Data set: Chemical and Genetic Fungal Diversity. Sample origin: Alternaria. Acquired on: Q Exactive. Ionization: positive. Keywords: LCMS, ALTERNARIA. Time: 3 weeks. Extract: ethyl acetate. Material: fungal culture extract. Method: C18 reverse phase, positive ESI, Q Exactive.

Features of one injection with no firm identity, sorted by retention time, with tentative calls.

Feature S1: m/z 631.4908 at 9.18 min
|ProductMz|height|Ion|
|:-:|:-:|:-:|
|55.0544|8|C4H7+|
|67.0542|32|C5H7+|
|69.0698|15|C5H9+|
|79.0541|11|C6H7+|
|81.0697|39|C6H9+|
|83.0853|13|C6H11+|
|93.0697|22|C7H9+|
|95.0853|36|C7H11+|
|97.1010|7|C7H13+|
|107.0853|17|C8H11+|
|109.1010|19|C8H13+|
|119.0852|10|C9H11+|
|121.1009|17||
|123.1166|10|C9H15+|
|133.1008|10|C10H13+|
|135.1165|10|C10H15+|
|147.1166|9|C11H15+|
|149.1322|7|C11H17+|
|261.2206|8|C18H29O+|
|335.2572|100|C21H35O3+|
|336.2609|13||
|337.2728|49|C21H37O3+|
Assignment: Ion formula probably C39H67O6+.

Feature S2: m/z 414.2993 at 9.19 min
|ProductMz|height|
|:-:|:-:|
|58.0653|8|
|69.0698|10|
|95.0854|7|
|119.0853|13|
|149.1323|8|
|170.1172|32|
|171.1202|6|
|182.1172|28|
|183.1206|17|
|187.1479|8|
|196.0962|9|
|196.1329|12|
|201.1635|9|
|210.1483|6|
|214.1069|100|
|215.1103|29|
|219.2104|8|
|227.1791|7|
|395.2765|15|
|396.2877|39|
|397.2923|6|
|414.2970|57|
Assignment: C26H40NO3+; most likely C26H39NO3 as [M+H]+. No structure assigned.

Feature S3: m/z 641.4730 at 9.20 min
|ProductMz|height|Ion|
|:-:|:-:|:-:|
|57.0701|4||
|71.0854|5|C5H11+|
|188.1430|3||
|189.1274|6|C13H17O+|
|190.1585|4||
|207.1375|7|C13H19O2+|
|216.1378|19|C14H18NO+|
|217.1218|5|C14H17O2+|
|218.1534|4|C14H20NO+|
|234.1483|25|C14H20NO2+|
|235.1320|14|C14H19O3+|
|244.1326|10|C15H18NO2+|
|253.1428|9|C14H21O4+|
|262.1431|20|C15H20NO3+|
|280.1537|100|C15H22NO4+|
|281.1605|7||
|298.1641|61|C15H24NO5+|
|299.1683|6||
|322.1635|3||
|340.1747|10|C17H26NO6+|
|410.2891|10|C23H40NO5+|
|477.3177|9|C23H45N2O8+ loss of C12H20|
Assignment: Ion formula probably C35H65N2O8+. (p = 0.67)

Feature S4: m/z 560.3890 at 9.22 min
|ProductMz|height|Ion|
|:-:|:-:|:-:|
|57.0701|2|C4H9+|
|71.0855|3|C5H11+|
|81.0698|1|C6H9+|
|95.0854|2|C7H11+|
|163.1113|3|C11H15O+|
|181.1222|1|C11H17O2+|
|190.1223|5|C12H16NO+|
|208.1326|3|C12H18NO2+|
|209.1164|1|C12H17O3+|
|216.0993|3|C11H15NNaO2+|
|218.1171|2|C13H16NO2+|
|236.1276|10|C13H18NO3+|
|254.1381|11|C13H20NO4+|
|276.1202|3|C13H19NNaO4+|
|305.1712|4|C16H26NaO4+|
|336.1407|2|C15H23NNaO6+|
|388.2448|11|C21H35NNaO4+ loss of C10H20O2|
|448.2660|9|C23H39NNaO6+ loss of C8H16|
|449.2692|1||
|500.3698|14|C29H51NNaO4+ loss of C2H4O2|
|501.3741|2||
|560.3905|100|C31H55NNaO6+ precursor|
Assignment: C31H55NNaO6+; most likely C31H55NO6 as [M+Na]+. No structure assigned. This scan alone may not settle the call. (p = 0.71)

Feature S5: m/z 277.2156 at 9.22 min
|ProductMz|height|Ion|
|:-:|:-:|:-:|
|67.0542|15|C5H7+|
|69.0698|9|C5H9+|
|81.0697|19|C6H9+ loss of C12H20O2|
|93.0697|21|C7H9+ loss of C11H20O2|
|95.0853|12|C7H11+ loss of C11H18O2|
|107.0853|14|C8H11+ loss of C10H18O2|
|109.1010|9|C8H13+ loss of C10H16O2|
|119.0853|11|C9H11+ loss of C9H18O2|
|121.1009|17||
|123.1165|14|C9H15+ loss of C9H14O2|
|133.1009|14|C10H13+ loss of C8H16O2|
|135.1166|9|C10H15+ loss of C8H14O2|
|140.0339|27||
|147.1165|17|C11H15+ loss of C7H14O2|
|149.1321|12|C11H17+ loss of C7H12O2|
|163.1478|9|C12H19+ loss of C6H10O2|
|171.1164|9||
|207.1376|17|C13H19O2+ loss of C5H10|
|217.1945|21|C16H25+ loss of C2H4O2|
|241.1944|13|C18H25+ loss of 2 H2O|
|259.2050|15|C18H27O+ loss of H2O|
|277.2156|100|C18H29O2+ precursor|
Assignment: Ion formula C18H29O2+; adduct and structure open. Likely class: Fatty Acyls. (p = 1.00)

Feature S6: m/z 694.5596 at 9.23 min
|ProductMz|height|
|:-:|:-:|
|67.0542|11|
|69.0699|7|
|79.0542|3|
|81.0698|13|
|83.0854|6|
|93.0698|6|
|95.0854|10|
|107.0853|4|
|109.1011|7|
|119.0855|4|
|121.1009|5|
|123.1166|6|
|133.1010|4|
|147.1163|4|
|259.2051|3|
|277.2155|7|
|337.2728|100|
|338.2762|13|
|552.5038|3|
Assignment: Candidate ion formulas, none certain: C41H76NO7+ (90% of fragment height). The first would be C41H75NO7 as [M+H]+. Under C41H76NO7+: assigned ions: 337.2728 C21H37O3+, 277.2155 C18H29O2+, 147.1163 C11H15+, 123.1166 C9H15+, 109.1011 C8H13+, 107.0853 C8H11+, 95.0854 C7H11+, 93.0698 C7H9+, 83.0854 C6H11+, 81.0698 C6H9+, 69.0699 C5H9+, 67.0542 C5H7+.

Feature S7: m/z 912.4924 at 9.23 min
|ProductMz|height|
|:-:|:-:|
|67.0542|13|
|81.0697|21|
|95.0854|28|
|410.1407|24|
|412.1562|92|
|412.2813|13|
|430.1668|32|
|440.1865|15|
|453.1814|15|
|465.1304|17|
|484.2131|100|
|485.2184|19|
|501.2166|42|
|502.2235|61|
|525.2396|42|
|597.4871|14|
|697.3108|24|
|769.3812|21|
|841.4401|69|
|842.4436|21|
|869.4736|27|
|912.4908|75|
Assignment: By mass alone: 95.0854 C7H11+, 81.0697 C6H9+, 67.0542 C5H7+.

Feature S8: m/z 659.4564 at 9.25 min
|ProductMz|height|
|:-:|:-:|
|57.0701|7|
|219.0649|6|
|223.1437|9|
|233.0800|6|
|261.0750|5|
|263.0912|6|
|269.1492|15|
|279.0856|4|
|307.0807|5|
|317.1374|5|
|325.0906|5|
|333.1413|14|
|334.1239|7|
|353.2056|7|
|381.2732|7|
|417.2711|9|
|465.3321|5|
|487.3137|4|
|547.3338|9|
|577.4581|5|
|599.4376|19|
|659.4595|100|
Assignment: By mass alone: 57.0701 C4H9+.

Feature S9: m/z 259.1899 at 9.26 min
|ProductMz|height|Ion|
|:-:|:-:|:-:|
|55.0544|7|C4H7+|
|57.0701|22|C4H9+|
|71.0855|26|C5H11+ loss of C9H16O4|
|83.0490|7|C5H7O+ loss of C9H20O3|
|101.0596|61|C5H9O2+ loss of C9H18O2|
|111.0439|51|C6H7O2+ loss of C8H20O2|
|129.0544|83|C6H9O3+ loss of C8H18O|
|147.0649|100|C6H11O4+ loss of C8H16|
|148.0682|3||
Assignment: Likely Mono(2-ethylhexyl) adipate, CCCCC(CC)COC(=O)CCCCC(=O)O or a close isomer (C14H26O4, [M+H]+). Likely class: Fatty Acyls. (p = 0.83).
Candidates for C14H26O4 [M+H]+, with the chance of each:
- Mono(2-ethylhexyl) adipate, CCCCC(CC)COC(=O)CCCCC(=O)O: 40%
- Diisobutyl adipate, CC(C)COC(=O)CCCCC(=O)OCC(C)C: 4%
- other: 56%

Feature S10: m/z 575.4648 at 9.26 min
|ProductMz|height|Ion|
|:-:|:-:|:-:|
|55.0544|8|C4H7+|
|57.0701|20|C4H9+|
|67.0542|69|C5H7+|
|69.0698|18|C5H9+|
|71.0854|17|C5H11+|
|79.0541|8|C6H7+|
|81.0697|100|C6H9+|
|83.0854|17|C6H11+|
|85.1010|10|C6H13+|
|93.0698|13|C7H9+|
|95.0854|93|C7H11+|
|97.1010|12|C7H13+|
|107.0853|11|C8H11+|
|109.1010|62|C8H13+|
|121.1009|12||
|123.1166|44|C9H15+|
|133.1010|8|C10H13+|
|135.1166|11|C10H15+|
|137.1322|19|C10H17+|
|147.1166|7|C11H15+|
|279.2313|40|C18H31O2+|
|282.2784|13||
Assignment: Ion formula probably C36H63O5+.

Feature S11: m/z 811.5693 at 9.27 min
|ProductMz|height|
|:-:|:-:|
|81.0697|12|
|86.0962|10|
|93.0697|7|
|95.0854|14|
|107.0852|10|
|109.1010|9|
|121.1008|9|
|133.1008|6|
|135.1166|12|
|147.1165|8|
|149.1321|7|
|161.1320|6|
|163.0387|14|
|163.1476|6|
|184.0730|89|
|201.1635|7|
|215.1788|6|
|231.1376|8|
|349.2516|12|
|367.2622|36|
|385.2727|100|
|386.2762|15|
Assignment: By mass alone: 163.1476 C12H19+, 161.1320 C12H17+, 149.1321 C11H17+, 147.1165 C11H15+, 135.1166 C10H15+, 133.1008 C10H13+, 109.1010 C8H13+, 107.0852 C8H11+, 95.0854 C7H11+, 93.0697 C7H9+, 86.0962 C5H12N+, 81.0697 C6H9+.

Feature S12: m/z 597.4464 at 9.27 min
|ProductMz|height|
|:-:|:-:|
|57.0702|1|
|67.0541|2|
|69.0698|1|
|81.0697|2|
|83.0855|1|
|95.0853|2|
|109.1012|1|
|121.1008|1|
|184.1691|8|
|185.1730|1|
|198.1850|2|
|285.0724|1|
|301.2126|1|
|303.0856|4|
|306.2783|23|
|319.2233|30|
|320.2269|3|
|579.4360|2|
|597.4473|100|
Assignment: Ion formula probably C36H62NaO5+.

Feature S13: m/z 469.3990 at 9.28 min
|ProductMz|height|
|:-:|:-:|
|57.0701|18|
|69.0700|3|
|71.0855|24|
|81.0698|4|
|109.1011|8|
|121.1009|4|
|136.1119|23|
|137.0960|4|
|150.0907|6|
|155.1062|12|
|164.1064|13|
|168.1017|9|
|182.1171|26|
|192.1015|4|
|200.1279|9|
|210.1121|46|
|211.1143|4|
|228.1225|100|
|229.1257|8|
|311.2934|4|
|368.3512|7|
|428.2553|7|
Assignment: Candidate ion formulas, none certain: C27H53N2O4+ (90% of fragment height). The first would be C27H52N2O4 as [M+H]+. Under C27H53N2O4+: peaks explained: 368.3512 C23H46NO2+, 311.2934 C20H39O2+, 228.1225 C11H18NO4+, 210.1121 C11H16NO3+, 200.1279 C10H18NO3+, 192.1015 C11H14NO2+, 182.1171 C10H16NO2+, 168.1017 C9H14NO2+, 164.1064 C10H14NO+, 155.1062 C9H15O2+, 150.0907 C9H12NO+, 137.0960 C9H13O+, 136.1119 C9H14N+, 109.1011 C8H13+, 71.0855 C5H11+, 57.0701 C4H9+.

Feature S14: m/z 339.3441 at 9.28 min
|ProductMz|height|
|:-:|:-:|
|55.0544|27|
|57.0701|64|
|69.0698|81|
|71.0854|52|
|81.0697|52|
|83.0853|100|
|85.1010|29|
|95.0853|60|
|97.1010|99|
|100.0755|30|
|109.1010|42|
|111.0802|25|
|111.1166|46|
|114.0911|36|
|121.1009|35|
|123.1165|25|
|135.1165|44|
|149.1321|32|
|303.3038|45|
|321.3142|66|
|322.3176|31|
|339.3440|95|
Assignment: C22H44NO+; most likely C22H43NO as [M+H]+. No structure assigned. What was isolated is the M+1 isotope of that ion. (p = 0.89)

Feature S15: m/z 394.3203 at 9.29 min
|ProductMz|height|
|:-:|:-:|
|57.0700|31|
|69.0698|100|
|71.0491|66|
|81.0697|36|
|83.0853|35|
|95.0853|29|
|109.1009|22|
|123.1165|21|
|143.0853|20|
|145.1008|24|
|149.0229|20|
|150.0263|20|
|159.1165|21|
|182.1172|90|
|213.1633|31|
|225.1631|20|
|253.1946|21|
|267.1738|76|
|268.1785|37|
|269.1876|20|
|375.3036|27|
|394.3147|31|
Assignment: By mass alone: 159.1165 C12H15+, 145.1008 C11H13+, 143.0853 C11H11+, 123.1165 C9H15+, 109.1009 C8H13+, 95.0853 C7H11+, 83.0853 C6H11+, 81.0697 C6H9+, 71.0491 C4H7O+, 69.0698 C5H9+, 57.0700 C4H9+.

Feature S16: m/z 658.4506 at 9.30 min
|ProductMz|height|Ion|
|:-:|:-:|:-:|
|187.0750|40|C12H11O2+|
|189.0906|27|C12H13O2+|
|215.0697|57|C13H11O3+|
|217.0854|39|C13H13O3+|
|219.0646|87|C12H11O4+|
|233.0803|94|C13H13O4+|
|235.0959|46|C13H15O4+|
|243.0646|33|C14H11O4+|
|245.0804|28|C14H13O4+|
|261.0751|75|C14H13O5+|
|263.0909|100|C14H15O5+|
|275.1272|42|C16H19O4+|
|279.0856|81|C14H15O6+|
|289.1427|59|C17H21O4+|
|307.0804|85|C15H15O7+|
|317.1375|81|C18H21O5+|
|325.0909|94|C15H17O8+|
|335.1480|57|C18H23O6+|
|381.1534|83||
|391.2104|50||
|437.2160|72||
|567.3514|19||
Assignment: Ion formula probably C35H64NO10+. (p = 0.67)

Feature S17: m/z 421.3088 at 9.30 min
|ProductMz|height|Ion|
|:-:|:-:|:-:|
|55.0544|5|C4H7+|
|69.0698|5|C5H9+|
|81.0697|11|C6H9+|
|85.0646|100|C5H9O+|
|95.0853|11|C7H11+|
|155.1426|19|C10H19O+|
|173.0957|15|C12H13O+|
|225.1269|3||
|237.1268|5|C17H17O+ loss of C12H24O|
|249.1269|4||
|263.1425|11|C19H19O+ loss of C10H22O|
|264.1498|9||
|389.2827|6|C28H37O+ loss of CH4O|
|421.3095|6|C29H41O2+ precursor|
Assignment: Ion formula probably C29H41O2+. (p = 0.56)

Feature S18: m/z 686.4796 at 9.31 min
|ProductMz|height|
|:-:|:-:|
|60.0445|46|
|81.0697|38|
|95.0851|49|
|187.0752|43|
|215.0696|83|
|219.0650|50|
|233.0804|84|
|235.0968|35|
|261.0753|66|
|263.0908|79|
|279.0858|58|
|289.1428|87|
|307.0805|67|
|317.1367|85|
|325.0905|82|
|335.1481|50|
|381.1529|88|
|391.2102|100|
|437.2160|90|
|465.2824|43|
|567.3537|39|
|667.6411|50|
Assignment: By mass alone: 95.0851 C7H11+, 81.0697 C6H9+, 60.0445 C2H6NO+.

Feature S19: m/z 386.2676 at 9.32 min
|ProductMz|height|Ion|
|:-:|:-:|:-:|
|95.0854|7|C7H11+|
|119.0854|5|C9H11+|
|121.1010|4||
|135.1163|4|C10H15+|
|147.1164|5|C11H15+|
|170.1171|43|C9H16NO2+|
|173.1321|26|C13H17+|
|175.1478|10|C13H19+|
|182.1172|7|C10H16NO2+|
|189.1634|6|C14H21+ loss of C10H15NO3|
|191.1790|17|C14H23+ loss of C10H13NO3|
|196.0964|9|C10H14NO3+ loss of C14H22|
|196.1328|26|C11H18NO2+ loss of C13H18O|
|199.1477|8|C15H19+ loss of C9H17NO3|
|214.1069|91||
|215.1103|5||
|217.1582|4|C15H21O+ loss of C9H15NO2|
|311.1866|5||
|358.2728|4|C23H36NO2+ loss of CO|
|368.2574|59|C24H34NO2+ loss of H2O|
|369.2605|10||
|386.2677|100|C24H36NO3+ precursor|
Assignment: C24H36NO3+; most likely C24H35NO3 as [M+H]+. No structure assigned. (p = 0.92)

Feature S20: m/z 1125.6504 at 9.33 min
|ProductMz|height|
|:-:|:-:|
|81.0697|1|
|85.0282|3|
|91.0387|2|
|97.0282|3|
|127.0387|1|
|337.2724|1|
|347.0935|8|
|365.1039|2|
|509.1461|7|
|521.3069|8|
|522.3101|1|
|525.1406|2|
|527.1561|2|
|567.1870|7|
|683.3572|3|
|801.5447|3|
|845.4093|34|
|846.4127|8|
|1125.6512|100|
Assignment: By mass alone: 97.0282 C5H5O2+, 91.0387 C3H7O3+, 85.0282 C4H5O2+.

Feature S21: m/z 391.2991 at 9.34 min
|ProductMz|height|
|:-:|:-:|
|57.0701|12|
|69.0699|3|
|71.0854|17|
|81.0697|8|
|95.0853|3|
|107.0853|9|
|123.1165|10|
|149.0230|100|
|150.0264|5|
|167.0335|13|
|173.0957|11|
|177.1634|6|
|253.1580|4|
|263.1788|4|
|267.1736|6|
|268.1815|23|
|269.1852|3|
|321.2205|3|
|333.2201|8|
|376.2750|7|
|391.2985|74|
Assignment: Ion formula probably C28H39O+. This ion alone may not settle the call.

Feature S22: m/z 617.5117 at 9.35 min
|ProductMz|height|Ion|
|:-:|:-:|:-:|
|57.0701|9|C4H9+|
|67.0542|25|C5H7+|
|69.0698|20|C5H9+|
|79.0540|8|C6H7+|
|81.0697|38|C6H9+|
|83.0853|17|C6H11+|
|93.0697|16|C7H9+|
|95.0853|43|C7H11+|
|97.1010|13|C7H13+|
|107.0853|14|C8H11+|
|109.1010|22|C8H13+|
|119.0852|10|C9H11+|
|121.1010|17||
|123.1166|12|C9H15+|
|133.1010|9|C10H13+|
|135.1165|16|C10H15+|
|149.1322|10|C11H17+|
|261.2209|11|C18H29O+|
|335.2565|9|C21H35O3+|
|339.2902|12||
|599.5023|16|C39H67O4+ loss of H2O|
|617.5137|100|C39H69O5+ precursor|
Assignment: Ion formula probably C39H69O5+. (p = 0.70)
